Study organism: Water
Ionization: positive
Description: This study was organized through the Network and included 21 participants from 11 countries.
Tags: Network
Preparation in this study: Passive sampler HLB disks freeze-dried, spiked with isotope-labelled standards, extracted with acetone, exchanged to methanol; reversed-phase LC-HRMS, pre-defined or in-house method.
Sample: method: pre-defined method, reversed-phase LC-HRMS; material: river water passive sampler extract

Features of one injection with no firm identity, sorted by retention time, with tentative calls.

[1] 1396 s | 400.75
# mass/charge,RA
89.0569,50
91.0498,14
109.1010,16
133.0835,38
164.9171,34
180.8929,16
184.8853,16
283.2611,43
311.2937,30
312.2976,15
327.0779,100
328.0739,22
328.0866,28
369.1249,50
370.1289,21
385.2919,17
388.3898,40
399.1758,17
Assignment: Low-mass fragments fit 109.1010 C8H13+.

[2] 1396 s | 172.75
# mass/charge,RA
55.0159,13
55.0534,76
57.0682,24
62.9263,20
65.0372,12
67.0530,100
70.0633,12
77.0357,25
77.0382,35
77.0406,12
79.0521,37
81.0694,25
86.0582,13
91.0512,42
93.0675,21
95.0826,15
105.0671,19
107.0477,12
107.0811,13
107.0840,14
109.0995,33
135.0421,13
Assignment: No annotation.

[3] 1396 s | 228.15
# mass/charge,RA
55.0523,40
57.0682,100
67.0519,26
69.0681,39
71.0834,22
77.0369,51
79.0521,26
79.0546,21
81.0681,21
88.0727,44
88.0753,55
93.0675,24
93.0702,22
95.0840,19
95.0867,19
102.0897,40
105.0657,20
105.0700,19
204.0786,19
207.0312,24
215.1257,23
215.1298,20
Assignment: Low-mass fragments fit 105.0700 C8H9+, 93.0702 C7H9+, 79.0546 C6H7+.
